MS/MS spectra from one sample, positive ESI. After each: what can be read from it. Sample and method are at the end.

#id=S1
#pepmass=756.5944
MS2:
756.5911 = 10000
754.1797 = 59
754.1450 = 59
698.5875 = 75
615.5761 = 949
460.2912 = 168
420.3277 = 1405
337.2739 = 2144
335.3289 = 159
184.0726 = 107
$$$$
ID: Ion formula C43H83NO7P+; adduct and structure open. tR 475 s.

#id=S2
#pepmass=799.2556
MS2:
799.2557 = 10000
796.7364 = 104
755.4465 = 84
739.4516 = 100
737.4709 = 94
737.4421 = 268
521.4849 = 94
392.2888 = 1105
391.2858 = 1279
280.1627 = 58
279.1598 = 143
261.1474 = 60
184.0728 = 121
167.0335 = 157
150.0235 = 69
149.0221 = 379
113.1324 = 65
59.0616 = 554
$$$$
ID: By mass alone: 113.1324 C8H17+, 59.0616 C2H7N2+. tR 519 s.

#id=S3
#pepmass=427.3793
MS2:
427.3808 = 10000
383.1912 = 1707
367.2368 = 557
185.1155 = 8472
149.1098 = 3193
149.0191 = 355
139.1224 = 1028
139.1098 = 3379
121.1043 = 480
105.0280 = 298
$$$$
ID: Best ion formula, uncertain: C26H51O4+. tR 557 s.

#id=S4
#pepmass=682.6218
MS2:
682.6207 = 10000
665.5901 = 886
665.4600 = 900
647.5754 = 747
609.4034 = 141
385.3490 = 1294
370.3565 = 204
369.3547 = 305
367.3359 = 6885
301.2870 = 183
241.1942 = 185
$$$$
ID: Precursor loses NH3 to 665.5901, H2O + NH3 to 647.5754. tR 571 s.

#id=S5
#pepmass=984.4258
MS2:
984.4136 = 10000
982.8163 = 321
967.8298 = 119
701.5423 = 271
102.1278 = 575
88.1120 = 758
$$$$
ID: By mass alone: 102.1278 C6H16N+, 88.1120 C5H14N+. tR 633 s.

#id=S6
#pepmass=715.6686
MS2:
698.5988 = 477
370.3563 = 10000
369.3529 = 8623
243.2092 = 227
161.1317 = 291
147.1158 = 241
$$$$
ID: Tentative formulas, best first: C47H87O4+ (score 0.09, explains 92%). tR 635 s.

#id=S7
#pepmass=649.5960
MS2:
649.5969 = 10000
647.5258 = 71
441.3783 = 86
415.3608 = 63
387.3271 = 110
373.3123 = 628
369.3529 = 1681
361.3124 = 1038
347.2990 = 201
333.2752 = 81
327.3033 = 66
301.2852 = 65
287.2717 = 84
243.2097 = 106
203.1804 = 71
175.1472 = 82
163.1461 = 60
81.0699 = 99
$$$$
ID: Tentatively the lipid CE 18:2 (C45H76O2, [M+H]+). Confidence 0.56. tR 646 s.
Fragment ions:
649.5969: C45H77O2+ precursor
387.3271: C26H43O2+
373.3123: C25H41O2+
369.3529: C27H45+
361.3124: C24H41O2+
333.2752: C22H37O2+
287.2717: C21H35+
243.2097: C18H27+
203.1804: C15H23+
175.1472: C13H19+
81.0699: C6H9+

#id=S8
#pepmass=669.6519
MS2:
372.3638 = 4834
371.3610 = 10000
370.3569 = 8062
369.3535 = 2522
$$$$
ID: Tentative formulas, best first: C41H85N2O4+ (score 0.10, explains 72%). tR 647 s.

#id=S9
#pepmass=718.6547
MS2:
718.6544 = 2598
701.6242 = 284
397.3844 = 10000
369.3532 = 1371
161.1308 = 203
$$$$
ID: Tentatively SE 29:1/20:4, CCC=CCC=CCC=CCC=CCCCCCCC(=O)OC1CCC2(C)C(=CCC3C2CCC2(C)C(C(C)CCC(CC)C(C)C)CCC32)C1 or a related isomer (C49H80O2, [M+NH4]+). Likely class: Steroids and steroid derivatives. Confidence 0.62. tR 652 s.
Chance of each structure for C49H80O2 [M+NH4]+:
SE 29:1/20:4, CCC=CCC=CCC=CCC=CCCCCCCC(=O)OC1CCC2(C)C(=CCC3C2CCC2(C)C(C(C)CCC(CC)C(C)C)CCC32)C1 62%
CCCCCC=CC=CC=CC=CCCCCCCCC(=O)OC1CCC2(C)C(=CCC3C2CCC2(C)C(C(C)CCC(C)C(C)C)CCC32)C1 3%
other 35%
Fragment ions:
718.6544: C49H84NO2+ precursor
397.3844: C29H49+
369.3532: C27H45+

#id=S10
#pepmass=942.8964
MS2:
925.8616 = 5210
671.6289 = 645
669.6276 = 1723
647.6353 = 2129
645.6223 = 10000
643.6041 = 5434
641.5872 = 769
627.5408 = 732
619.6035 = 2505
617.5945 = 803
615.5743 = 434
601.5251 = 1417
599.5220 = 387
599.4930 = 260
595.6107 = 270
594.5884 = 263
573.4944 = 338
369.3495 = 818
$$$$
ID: Best ion formula, uncertain: C61H116NO5+. tR 681 s.
Fragment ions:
925.8616: C61H113O5+ loss of NH3
671.6289: C45H83O3+
647.6353: C43H83O3+
645.6223: C43H81O3+
643.6041: C43H79O3+
641.5872: C43H77O3+
619.6035: C41H79O3+
615.5743: C41H75O3+
369.3495: C27H45+

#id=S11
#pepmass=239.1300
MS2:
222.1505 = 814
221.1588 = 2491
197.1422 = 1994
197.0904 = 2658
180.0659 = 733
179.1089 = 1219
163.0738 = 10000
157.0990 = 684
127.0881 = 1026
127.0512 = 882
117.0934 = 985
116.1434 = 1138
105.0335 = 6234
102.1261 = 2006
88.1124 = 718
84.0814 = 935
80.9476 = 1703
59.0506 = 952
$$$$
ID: By mass alone: 84.0814 C5H10N+. tR 690 s.

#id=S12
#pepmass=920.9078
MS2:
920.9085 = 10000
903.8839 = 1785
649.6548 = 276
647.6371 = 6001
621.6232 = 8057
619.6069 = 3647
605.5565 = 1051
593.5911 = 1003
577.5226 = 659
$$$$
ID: Ion formula C59H118NO5+; adduct and structure open. A better scan would help confirm this. tR 710 s.

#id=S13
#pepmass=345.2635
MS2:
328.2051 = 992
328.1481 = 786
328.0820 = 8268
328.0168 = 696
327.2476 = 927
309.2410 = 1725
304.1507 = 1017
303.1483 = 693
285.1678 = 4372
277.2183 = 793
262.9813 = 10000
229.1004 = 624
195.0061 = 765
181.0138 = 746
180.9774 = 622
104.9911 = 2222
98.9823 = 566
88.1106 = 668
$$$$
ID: Precursor loses 2 H2O to 309.2410. By mass alone: 88.1106 C5H14N+. tR 721 s.

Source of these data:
Organism: Mus musculus
Treatment: high-fat diet, diet reversed to control
Time: 24 weeks of age
Strain: C57BL/6
Material: plasma
Dataset: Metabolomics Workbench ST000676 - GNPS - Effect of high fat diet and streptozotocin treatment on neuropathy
